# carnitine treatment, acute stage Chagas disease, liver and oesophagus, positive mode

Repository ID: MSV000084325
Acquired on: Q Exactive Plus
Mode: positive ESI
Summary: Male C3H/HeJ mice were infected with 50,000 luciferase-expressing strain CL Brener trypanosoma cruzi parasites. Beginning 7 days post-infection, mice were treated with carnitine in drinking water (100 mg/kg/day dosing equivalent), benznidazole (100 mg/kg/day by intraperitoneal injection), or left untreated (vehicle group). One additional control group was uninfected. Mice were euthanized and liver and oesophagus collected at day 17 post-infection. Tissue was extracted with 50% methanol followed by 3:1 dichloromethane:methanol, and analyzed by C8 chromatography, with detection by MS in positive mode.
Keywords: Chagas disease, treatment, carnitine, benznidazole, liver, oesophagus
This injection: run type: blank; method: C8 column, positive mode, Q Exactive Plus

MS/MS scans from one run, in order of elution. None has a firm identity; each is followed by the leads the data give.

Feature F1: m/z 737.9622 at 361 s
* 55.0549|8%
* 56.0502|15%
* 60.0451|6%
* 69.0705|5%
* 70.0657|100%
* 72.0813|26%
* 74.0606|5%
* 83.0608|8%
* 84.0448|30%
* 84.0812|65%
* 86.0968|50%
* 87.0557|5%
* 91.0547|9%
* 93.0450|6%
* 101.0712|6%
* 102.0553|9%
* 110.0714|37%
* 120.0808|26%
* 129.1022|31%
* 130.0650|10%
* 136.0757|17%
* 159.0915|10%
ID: By mass alone: 159.0915 C10H11N2+, 130.0650 C9H8N+, 120.0808 C8H10N+, 110.0714 C5H8N3+, 102.0553 C4H8NO2+, 101.0712 C4H9N2O+, 93.0450 C5H5N2+, 91.0547 C7H7+, 86.0968 C5H12N+, 84.0812 C5H10N+, 84.0448 C4H6NO+, 83.0608 C4H7N2+, 72.0813 C4H10N+, 70.0657 C4H8N+, 60.0451 C2H6NO+, 56.0502 C3H6N+, 55.0549 C4H7+. Possible markers: 120.0808 (phenylalanine immonium), 110.0714 (histidine immonium), 86.0968 (leucine or isoleucine immonium). No formula scored well. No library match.

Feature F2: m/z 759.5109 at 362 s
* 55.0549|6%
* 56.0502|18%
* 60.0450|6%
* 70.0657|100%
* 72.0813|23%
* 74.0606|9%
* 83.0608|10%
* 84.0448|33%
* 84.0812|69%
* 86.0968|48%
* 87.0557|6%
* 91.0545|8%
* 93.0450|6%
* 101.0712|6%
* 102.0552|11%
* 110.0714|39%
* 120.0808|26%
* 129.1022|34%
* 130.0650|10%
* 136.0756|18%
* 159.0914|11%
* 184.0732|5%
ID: By mass alone: 159.0914 C10H11N2+, 130.0650 C9H8N+, 120.0808 C8H10N+, 110.0714 C5H8N3+, 102.0552 C4H8NO2+, 101.0712 C4H9N2O+, 93.0450 C5H5N2+, 91.0545 C7H7+, 87.0557 C3H7N2O+, 86.0968 C5H12N+, 84.0812 C5H10N+, 84.0448 C4H6NO+, 83.0608 C4H7N2+, 74.0606 C3H8NO+, 72.0813 C4H10N+, 70.0657 C4H8N+, 60.0450 C2H6NO+, 56.0502 C3H6N+, 55.0549 C4H7+. Possible markers: 120.0808 (phenylalanine immonium), 110.0714 (histidine immonium), 84.0812 (lysine or pipecolate immonium). No formula scored well. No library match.

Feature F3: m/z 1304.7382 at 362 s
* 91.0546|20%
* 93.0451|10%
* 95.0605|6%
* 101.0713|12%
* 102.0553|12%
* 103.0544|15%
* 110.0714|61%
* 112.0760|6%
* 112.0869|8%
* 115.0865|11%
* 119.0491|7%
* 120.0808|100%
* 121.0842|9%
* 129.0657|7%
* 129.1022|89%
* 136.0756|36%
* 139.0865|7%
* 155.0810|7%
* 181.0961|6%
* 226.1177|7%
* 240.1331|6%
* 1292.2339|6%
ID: By mass alone: 129.0657 C5H9N2O2+, 120.0808 C8H10N+, 115.0865 C5H11N2O+, 112.0869 C5H10N3+, 112.0760 C6H10NO+, 110.0714 C5H8N3+, 103.0544 C8H7+, 102.0553 C4H8NO2+, 101.0713 C4H9N2O+, 95.0605 C5H7N2+, 93.0451 C5H5N2+, 91.0546 C7H7+. Possible markers: 120.0808 (phenylalanine immonium), 110.0714 (histidine immonium), 91.0546 (benzyl or tropylium). No formula scored well. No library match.

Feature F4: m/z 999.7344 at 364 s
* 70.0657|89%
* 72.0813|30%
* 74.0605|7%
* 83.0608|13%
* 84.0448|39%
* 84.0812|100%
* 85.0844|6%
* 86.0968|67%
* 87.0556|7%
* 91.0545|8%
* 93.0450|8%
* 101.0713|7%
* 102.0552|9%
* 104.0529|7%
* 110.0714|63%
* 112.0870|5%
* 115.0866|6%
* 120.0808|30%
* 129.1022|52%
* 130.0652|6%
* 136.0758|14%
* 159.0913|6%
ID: By mass alone: 159.0913 C10H11N2+, 130.0652 C9H8N+, 120.0808 C8H10N+, 115.0866 C5H11N2O+, 110.0714 C5H8N3+, 102.0552 C4H8NO2+, 101.0713 C4H9N2O+, 93.0450 C5H5N2+, 91.0545 C7H7+, 87.0556 C3H7N2O+, 86.0968 C5H12N+, 84.0812 C5H10N+, 84.0448 C4H6NO+, 83.0608 C4H7N2+, 74.0605 C3H8NO+, 72.0813 C4H10N+, 70.0657 C4H8N+. Possible markers: 120.0808 (phenylalanine immonium), 110.0714 (histidine immonium), 86.0968 (leucine or isoleucine immonium). No formula scored well. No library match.

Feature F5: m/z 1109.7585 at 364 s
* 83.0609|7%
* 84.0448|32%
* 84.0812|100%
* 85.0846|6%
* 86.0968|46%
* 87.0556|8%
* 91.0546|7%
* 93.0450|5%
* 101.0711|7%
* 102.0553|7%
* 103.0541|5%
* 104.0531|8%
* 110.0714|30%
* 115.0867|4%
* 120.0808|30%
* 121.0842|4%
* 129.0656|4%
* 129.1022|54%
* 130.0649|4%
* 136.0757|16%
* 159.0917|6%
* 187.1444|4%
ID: By mass alone: 159.0917 C10H11N2+, 120.0808 C8H10N+, 110.0714 C5H8N3+, 102.0553 C4H8NO2+, 101.0711 C4H9N2O+, 93.0450 C5H5N2+, 91.0546 C7H7+, 87.0556 C3H7N2O+, 86.0968 C5H12N+, 84.0812 C5H10N+, 84.0448 C4H6NO+, 83.0609 C4H7N2+. Possible markers: 120.0808 (phenylalanine immonium), 110.0714 (histidine immonium), 86.0968 (leucine or isoleucine immonium). No formula scored well. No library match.

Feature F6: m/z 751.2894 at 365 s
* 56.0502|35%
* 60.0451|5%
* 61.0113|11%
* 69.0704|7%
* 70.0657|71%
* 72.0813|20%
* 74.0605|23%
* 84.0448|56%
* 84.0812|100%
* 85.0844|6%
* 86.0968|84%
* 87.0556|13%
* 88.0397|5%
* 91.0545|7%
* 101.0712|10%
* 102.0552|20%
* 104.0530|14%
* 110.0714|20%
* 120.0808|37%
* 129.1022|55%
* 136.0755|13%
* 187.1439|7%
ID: By mass alone: 120.0808 C8H10N+, 110.0714 C5H8N3+, 102.0552 C4H8NO2+, 101.0712 C4H9N2O+, 91.0545 C7H7+, 88.0397 C3H6NO2+, 87.0556 C3H7N2O+, 86.0968 C5H12N+, 84.0812 C5H10N+, 84.0448 C4H6NO+, 74.0605 C3H8NO+, 72.0813 C4H10N+, 70.0657 C4H8N+, 69.0704 C5H9+, 60.0451 C2H6NO+, 56.0502 C3H6N+. Possible markers: 120.0808 (phenylalanine immonium), 110.0714 (histidine immonium), 86.0968 (leucine or isoleucine immonium). No formula scored well. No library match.

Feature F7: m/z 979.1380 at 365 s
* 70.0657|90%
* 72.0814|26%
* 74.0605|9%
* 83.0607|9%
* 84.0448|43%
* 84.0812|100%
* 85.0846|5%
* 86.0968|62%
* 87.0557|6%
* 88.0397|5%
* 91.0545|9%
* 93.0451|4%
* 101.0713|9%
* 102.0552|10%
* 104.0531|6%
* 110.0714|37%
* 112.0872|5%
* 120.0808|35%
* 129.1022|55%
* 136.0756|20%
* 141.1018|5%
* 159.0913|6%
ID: By mass alone: 159.0913 C10H11N2+, 120.0808 C8H10N+, 110.0714 C5H8N3+, 102.0552 C4H8NO2+, 101.0713 C4H9N2O+, 91.0545 C7H7+, 87.0557 C3H7N2O+, 86.0968 C5H12N+, 84.0812 C5H10N+, 84.0448 C4H6NO+, 83.0607 C4H7N2+, 74.0605 C3H8NO+, 72.0814 C4H10N+, 70.0657 C4H8N+. Possible markers: 120.0808 (phenylalanine immonium), 110.0714 (histidine immonium), 86.0968 (leucine or isoleucine immonium). No formula scored well. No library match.

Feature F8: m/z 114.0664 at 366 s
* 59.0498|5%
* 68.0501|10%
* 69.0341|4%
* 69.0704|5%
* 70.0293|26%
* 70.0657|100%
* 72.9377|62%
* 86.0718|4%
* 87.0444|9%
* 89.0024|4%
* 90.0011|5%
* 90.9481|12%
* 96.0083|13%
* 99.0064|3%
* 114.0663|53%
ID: Best ion formula, uncertain: C4H8N3O+.
